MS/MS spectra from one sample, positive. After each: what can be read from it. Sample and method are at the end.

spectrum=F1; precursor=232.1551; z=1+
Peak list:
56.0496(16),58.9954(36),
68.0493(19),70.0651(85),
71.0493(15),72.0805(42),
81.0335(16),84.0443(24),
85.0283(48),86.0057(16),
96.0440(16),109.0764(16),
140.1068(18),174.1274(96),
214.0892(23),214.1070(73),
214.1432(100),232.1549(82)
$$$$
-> Low-mass fragments fit 174.1274 C12H16N+, 140.1068 C8H14NO+, 109.0764 C6H9N2+, 85.0283 C4H5O2+, 84.0443 C4H6NO+, 72.0805 C4H10N+, 71.0493 C4H7O+, 70.0651 C4H8N+, 68.0493 C4H6N+, 56.0496 C3H6N+. Commonly read as 84.0443 (glutamate or glutamine fragment), 70.0651 (proline immonium), though other structures fit. Elutes at 248 s.

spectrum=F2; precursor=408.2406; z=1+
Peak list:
55.0545(32) (C4H7+),67.0543(76) (C5H7+),
69.0699(27) (C5H9+),79.0541(31) (C6H7+),
81.0698(73) (C6H9+),86.0962(19),
91.0541(22) (C7H7+),93.0698(43) (C7H9+),
95.0854(57) (C7H11+),97.1011(22) (C7H13+),
105.0697(21) (C8H9+),107.0853(31) (C8H11+),
109.1011(43) (C8H13+),119.0854(25) (C9H11+),
121.1010(25) (C9H13+),277.2157(70) (C18H29O2+),
359.1879(100) (C18H31O5S+ (loss of CH7NO)),408.2432(63) (C19H38NO6S+ precursor)
$$$$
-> C19H38NO6S+; most likely C19H34O6S as [M+NH4]+. No structure assigned. Estimated probability 0.78. Elutes at 179 s.

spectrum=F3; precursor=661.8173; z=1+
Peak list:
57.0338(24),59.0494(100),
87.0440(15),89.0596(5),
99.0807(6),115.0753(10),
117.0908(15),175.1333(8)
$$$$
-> Low-mass fragments fit 117.0908 C6H13O2+, 115.0753 C6H11O2+, 99.0807 C6H11O+, 89.0596 C4H9O2+, 87.0440 C4H7O2+, 59.0494 C3H7O+, 57.0338 C3H5O+. Elutes at 232 s.

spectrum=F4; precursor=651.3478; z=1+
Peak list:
70.0651(100) (C4H8N+),83.0602(15) (C4H7N2+),
84.0442(20) (C4H6NO+),86.0962(38) (C5H12N+),
101.0708(9) (C4H9N2O+),120.0805(51) (C8H10N+),
129.0655(5) (C5H9N2O2+),186.0910(31) (C12H12NO+),
203.1175(7) (C12H15N2O+),230.1283(17) (C13H16N3O+),
231.1124(28) (C13H15N2O2+),248.1389(18) (C13H18N3O2+),
258.1233(7) (C14H16N3O2+),263.1385(48) (C14H19N2O3+),
276.1337(23) (C14H18N3O3+),371.2067(7),
376.2222(8) (C20H30N3O4+),389.2174(35) (C20H29N4O4+)
$$$$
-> C34H47N6O7+; most likely C34H46N6O7 as [M+H]+. No structure assigned. Estimated probability 0.79. Elutes at 147 s.

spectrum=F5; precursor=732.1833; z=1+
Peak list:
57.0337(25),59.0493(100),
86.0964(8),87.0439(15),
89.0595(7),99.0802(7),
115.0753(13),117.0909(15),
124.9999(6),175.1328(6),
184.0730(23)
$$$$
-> Low-mass fragments fit 117.0909 C6H13O2+, 115.0753 C6H11O2+, 99.0802 C6H11O+, 89.0595 C4H9O2+, 87.0439 C4H7O2+, 86.0964 C5H12N+, 59.0493 C3H7O+, 57.0337 C3H5O+. Elutes at 238 s.

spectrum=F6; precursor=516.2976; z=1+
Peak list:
59.0492(34) (C3H7O+),67.0541(7) (C5H7+),
81.0699(10) (C6H9+),83.0853(6) (C6H11+),
86.0963(7) (C5H12N+),91.0538(6) (C7H7+),
93.0701(8) (C7H9+),95.0851(10) (C7H11+),
105.0701(9) (C8H9+),119.0855(8) (C9H11+),
126.0218(100) (C2H8NO3S+),145.1009(7) (C11H13+),
159.1161(8) (C12H15+),337.2517(31) (C24H33O+),
355.2662(7) (C21H39O2S+),370.4086(6),
462.2655(55) (C26H40NO4S+ (loss of 3 H2O)),480.2742(29)
$$$$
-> [M+H]+ of C26H45NO7S; a weak lead is taurohyocholic acid, CC(CCC(=O)NCCS(=O)(=O)O)C1CCC2C3C(O)C(O)C4CC(O)CCC4(C)C3CCC12C or something close to it. Class: Steroids and steroid derivatives. Estimated probability 0.60. Elutes at 224 s.
Structure candidates for C26H45NO7S [M+H]+, most likely first: taurohyocholic acid, CC(CCC(=O)NCCS(=O)(=O)O)C1CCC2C3C(O)C(O)C4CC(O)CCC4(C)C3CCC12C 0.20; CC(CCC(=O)NCCS(=O)(=O)O)C1CCC2C3(O)CCC4CC(O)CCC4(C)C3CC(O)C12C 0.17; Taurocholic acid, CC(CCC(=O)NCCS(=O)(=O)O)C1CCC2C3C(O)CC4CC(O)CCC4(C)C3CC(O)C12C 0.10; CC(CCC(=O)NCCS(=O)(=O)O)C1CCC2C3C(O)CC4CC(O)CCC4(C)C3(O)CCC12C 0.04; not listed 0.49

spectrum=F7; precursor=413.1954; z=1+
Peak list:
55.0545(8) (C4H7+),67.0543(10) (C5H7+),
70.0651(7),81.0699(12) (C6H9+),
86.0961(8),93.0698(9) (C7H9+),
95.0853(11) (C7H11+),105.0700(7) (C8H9+),
107.0853(8) (C8H11+),145.0283(11),
177.0544(17) (C10H9O3+),209.1146(100) (C10H18NaO3+),
249.1457(12) (C13H22NaO3+),315.2288(72) (C19H32NaO2+ (loss of H2O4S)),
331.2238(76) (C19H32NaO3+ (loss of H2O3S)),333.2395(98) (C19H34NaO3+ (loss of SO3)),
349.2345(46) (C19H34NaO4+ (loss of O2S)),413.1956(59) (C19H34NaO6S+ precursor)
$$$$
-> C19H34NaO6S+; most likely C19H34O6S as [M+Na]+. No structure assigned. Estimated probability 0.74. Elutes at 178 s.

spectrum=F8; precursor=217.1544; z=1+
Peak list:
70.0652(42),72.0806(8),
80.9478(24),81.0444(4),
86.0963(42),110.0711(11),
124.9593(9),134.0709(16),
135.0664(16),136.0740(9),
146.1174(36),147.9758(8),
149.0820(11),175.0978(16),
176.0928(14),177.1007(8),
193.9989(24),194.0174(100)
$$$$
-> Ion formula probably C10H21N2O3+. Elutes at 260 s.

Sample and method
Species: Mus musculus
Acquired on: Q Exactive
Material: stomach tissue
Method: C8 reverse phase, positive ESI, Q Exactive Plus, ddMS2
Project: Mice GIMap Stomach Positive
Accession: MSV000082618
